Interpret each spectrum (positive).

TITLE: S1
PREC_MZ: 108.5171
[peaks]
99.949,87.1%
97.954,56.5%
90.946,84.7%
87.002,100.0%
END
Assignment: Reads as inorganic or metal-containing ion. This scan alone may not settle the call. (p = 0.75). RT = 599 s

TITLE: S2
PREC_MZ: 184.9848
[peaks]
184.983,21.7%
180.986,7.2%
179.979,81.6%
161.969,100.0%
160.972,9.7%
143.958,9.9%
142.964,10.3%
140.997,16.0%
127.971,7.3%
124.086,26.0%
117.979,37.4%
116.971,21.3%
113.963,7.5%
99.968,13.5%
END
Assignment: Reads as inorganic or metal-containing ion. (p = 0.80). RT = 599 s

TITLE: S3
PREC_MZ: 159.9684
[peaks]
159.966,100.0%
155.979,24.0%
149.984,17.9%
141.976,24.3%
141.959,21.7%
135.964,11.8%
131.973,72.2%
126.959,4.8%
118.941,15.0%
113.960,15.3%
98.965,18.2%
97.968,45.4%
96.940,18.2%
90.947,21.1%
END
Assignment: Precursor loses H2O to 141.959, CO to 131.973. Formula: undetermined. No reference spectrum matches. RT = 599 s

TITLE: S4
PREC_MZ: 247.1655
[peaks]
247.167,54.1% precursor
240.908,6.8%
230.138,10.2% C12H16N5+ loss of NH3
225.035,7.5%
222.882,6.2%
221.035,3.3%
206.137,3.0%
165.120,6.2%
165.102,5.1%
163.150,5.3%
148.089,6.3%
125.090,5.0%
124.086,100.0% C6H10N3+
97.098,5.4%
END
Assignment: Ion formula C12H19N6+; adduct and structure open. This scan alone may not settle the call. (p = 0.95). RT = 599 s

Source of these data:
Organism or sample type: Homo sapiens
MS platform: maXis
Preparation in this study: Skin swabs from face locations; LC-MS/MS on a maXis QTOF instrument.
Sample: material: facial skin swab; time: day 14, 88 hours after use; treatment: Colgate facial cleanser
Title: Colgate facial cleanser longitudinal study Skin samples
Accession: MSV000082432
